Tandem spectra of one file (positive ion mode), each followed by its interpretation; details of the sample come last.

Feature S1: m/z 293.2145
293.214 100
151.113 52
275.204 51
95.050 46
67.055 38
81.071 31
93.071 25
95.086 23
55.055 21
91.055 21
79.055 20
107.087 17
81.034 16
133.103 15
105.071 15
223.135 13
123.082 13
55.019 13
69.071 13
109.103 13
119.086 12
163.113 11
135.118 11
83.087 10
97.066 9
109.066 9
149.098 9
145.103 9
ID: Precursor loses H2O to 275.204. Low-mass fragments fit 67.055 C5H7+, 55.055 C4H7+. No confident formula. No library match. Retention 366 s.

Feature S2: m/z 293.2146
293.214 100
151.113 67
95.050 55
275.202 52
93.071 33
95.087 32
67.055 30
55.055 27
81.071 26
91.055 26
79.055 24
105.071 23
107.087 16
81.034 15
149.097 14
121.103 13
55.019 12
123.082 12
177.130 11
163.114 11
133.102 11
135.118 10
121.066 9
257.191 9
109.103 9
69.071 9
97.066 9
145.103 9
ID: Low-mass fragments fit 81.034 C5H5O+, 69.071 C5H9+. No confident formula. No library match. Retention 374 s.

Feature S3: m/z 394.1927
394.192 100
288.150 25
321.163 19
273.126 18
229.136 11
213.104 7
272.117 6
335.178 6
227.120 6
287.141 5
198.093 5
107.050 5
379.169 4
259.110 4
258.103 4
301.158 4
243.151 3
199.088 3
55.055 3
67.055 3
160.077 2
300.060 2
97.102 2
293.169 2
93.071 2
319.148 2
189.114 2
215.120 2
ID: Low-mass fragments fit 67.055 C5H7+, 55.055 C4H7+. No confident formula. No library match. Retention 373 s.

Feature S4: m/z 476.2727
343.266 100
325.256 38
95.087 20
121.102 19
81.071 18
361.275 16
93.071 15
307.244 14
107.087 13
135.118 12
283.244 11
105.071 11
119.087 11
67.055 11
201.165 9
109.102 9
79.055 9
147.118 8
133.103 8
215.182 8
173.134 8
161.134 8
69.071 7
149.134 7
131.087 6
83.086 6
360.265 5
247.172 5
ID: Low-mass fragments fit 69.071 C5H9+, 67.055 C5H7+. No confident formula. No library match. Retention 369 s.

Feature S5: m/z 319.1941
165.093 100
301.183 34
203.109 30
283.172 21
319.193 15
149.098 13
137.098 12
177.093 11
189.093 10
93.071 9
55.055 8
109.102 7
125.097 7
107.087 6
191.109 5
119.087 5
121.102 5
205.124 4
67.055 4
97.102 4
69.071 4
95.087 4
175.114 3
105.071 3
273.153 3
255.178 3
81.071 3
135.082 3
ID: Precursor loses H2O to 301.183, 2 H2O to 283.172. No confident formula. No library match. Retention 370 s.

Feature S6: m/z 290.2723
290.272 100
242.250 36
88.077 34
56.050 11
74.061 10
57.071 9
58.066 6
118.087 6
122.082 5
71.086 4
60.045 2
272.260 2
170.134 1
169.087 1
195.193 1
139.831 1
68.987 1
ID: Low-mass fragments fit 74.061 C3H8NO+, 71.086 C5H11+, 57.071 C4H9+. No confident formula. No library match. Retention 370 s.

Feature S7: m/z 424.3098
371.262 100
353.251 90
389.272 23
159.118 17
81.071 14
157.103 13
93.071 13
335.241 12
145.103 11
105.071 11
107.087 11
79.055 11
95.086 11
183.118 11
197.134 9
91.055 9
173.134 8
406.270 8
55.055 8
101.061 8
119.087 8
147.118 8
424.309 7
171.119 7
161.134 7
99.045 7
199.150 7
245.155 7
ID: Precursor loses H2O + NH3 to 389.272. Low-mass fragments fit 81.071 C6H9+. No confident formula. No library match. Retention 366 s.

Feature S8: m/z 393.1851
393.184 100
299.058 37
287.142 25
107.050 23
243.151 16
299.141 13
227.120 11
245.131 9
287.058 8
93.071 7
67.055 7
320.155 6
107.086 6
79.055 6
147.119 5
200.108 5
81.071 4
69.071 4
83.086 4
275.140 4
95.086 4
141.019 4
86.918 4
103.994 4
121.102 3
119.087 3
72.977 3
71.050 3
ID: Low-mass fragments fit 71.050 C4H7O+, 67.055 C5H7+. No confident formula. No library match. Retention 374 s.

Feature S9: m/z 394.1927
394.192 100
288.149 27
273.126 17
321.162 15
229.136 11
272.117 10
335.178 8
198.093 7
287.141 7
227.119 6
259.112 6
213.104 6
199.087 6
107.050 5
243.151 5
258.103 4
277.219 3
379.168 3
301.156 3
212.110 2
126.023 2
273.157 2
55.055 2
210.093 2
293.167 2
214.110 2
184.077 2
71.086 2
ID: Low-mass fragments fit 55.055 C4H7+. No confident formula. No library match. Retention 366 s.

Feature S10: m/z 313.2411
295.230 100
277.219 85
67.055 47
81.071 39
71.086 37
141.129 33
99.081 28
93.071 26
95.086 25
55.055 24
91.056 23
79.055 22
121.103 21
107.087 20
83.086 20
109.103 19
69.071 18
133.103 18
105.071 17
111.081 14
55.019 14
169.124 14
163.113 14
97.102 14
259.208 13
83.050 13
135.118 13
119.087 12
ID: Precursor loses H2O to 295.230, 2 H2O to 277.219, 3 H2O to 259.208. Low-mass fragments fit 79.055 C6H7+, 69.071 C5H9+. No confident formula. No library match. Retention 375 s.

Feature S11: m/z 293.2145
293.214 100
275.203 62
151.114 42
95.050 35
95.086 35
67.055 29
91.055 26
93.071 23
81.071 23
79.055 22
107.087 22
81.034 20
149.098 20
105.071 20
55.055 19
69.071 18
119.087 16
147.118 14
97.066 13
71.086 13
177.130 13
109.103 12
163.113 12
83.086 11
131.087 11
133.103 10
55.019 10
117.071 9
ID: Precursor loses H2O to 275.203. Low-mass fragments fit 83.086 C6H11+, 81.071 C6H9+, 79.055 C6H7+, 71.086 C5H11+, 69.071 C5H9+, 67.055 C5H7+. No confident formula. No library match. Retention 370 s.

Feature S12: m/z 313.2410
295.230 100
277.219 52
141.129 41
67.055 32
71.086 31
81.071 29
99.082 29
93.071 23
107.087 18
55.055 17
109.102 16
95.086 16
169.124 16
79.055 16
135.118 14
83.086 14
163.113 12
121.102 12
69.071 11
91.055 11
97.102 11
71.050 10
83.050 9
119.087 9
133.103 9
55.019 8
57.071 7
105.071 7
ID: Precursor loses H2O to 295.230, 2 H2O to 277.219. Low-mass fragments fit 79.055 C6H7+, 71.086 C5H11+, 67.055 C5H7+. No confident formula. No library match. Retention 371 s.

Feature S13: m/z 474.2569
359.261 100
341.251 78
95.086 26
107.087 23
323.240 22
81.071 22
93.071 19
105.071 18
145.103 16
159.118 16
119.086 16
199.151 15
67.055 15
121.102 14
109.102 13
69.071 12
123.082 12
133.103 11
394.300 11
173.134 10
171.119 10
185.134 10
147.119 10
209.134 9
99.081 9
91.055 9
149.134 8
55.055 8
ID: Precursor loses SO3 to 394.300. Low-mass fragments fit 69.071 C5H9+, 67.055 C5H7+, 55.055 C4H7+. No confident formula. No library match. Retention 368 s.

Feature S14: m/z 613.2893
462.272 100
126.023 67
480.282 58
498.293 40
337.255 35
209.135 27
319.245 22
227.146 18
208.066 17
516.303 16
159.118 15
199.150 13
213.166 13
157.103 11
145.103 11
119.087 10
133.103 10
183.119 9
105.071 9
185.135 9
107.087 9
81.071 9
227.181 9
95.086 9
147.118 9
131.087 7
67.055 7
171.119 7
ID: Low-mass fragments fit 95.086 C7H11+, 67.055 C5H7+. No confident formula. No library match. Retention 367 s.

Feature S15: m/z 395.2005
289.157 100 C13H25N2O3S+
395.199 88 C20H31N2O4S+ precursor
229.136 63 C11H21N2OS+
107.050 58
288.149 12
273.125 10 C12H21N2O3S+
152.072 10
271.147 8 C13H23N2O2S+
271.122 8
79.055 7 C6H7+
134.061 7
201.141 7
272.132 6 C13H22NO3S+
226.125 6 C12H20NOS+
212.110 5 C11H18NOS+
188.109 4
243.151 4
213.104 4
198.094 4 C10H16NOS+
174.093 4
214.112 4
335.180 3
124.077 3
106.066 3
261.162 3
274.129 2
120.082 2
227.120 2
ID: Ion formula probably C20H31N2O4S+. Estimated probability 0.73. Retention 369 s.

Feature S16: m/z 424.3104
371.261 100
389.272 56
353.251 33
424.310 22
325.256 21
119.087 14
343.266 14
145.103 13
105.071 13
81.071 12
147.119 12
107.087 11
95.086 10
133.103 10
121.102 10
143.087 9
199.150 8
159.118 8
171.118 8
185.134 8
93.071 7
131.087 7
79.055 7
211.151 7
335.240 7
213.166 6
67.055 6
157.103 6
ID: Precursor loses H2O + NH3 to 389.272. Low-mass fragments fit 67.055 C5H7+. No confident formula. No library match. Retention 373 s.

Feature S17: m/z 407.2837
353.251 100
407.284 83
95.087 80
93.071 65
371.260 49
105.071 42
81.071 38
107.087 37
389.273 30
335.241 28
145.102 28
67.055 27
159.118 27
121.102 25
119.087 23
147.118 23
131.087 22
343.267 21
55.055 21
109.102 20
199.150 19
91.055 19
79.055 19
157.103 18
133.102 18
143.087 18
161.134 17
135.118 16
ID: Precursor loses H2O to 389.273, 3 H2O to 353.251, CH2O2 + H2O to 343.267. Low-mass fragments fit 79.055 C6H7+, 67.055 C5H7+, 55.055 C4H7+. No confident formula. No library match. Retention 365 s.

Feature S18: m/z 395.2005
395.199 100 C20H31N2O4S+ precursor
289.157 97 C13H25N2O3S+
229.136 61 C11H21N2OS+
107.050 54
271.123 21 C13H21NO3S+•
272.131 16 C13H22NO3S+
226.125 12 C12H20NOS+
212.108 11
288.149 9
201.140 7
273.125 7 C12H21N2O3S+
134.061 7
120.082 7
152.072 6
271.147 6 C13H23N2O2S+
174.093 6
198.093 6
79.055 6 C6H7+
124.077 5
188.109 5
213.104 4
253.137 3
91.055 3
322.169 3
67.055 3
335.180 3
243.151 3
200.096 3
ID: Ion formula probably C20H31N2O4S+. Estimated probability 0.73. Retention 366 s.

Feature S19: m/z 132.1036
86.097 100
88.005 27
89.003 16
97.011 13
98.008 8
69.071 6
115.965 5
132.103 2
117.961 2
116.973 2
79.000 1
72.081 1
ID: Precursor loses CH2O2 to 86.097. Low-mass fragments fit 69.071 C5H9+. No confident formula. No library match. Retention 364 s.

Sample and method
Sample origin: Mus musculus
Acquired on: Q Exactive
Study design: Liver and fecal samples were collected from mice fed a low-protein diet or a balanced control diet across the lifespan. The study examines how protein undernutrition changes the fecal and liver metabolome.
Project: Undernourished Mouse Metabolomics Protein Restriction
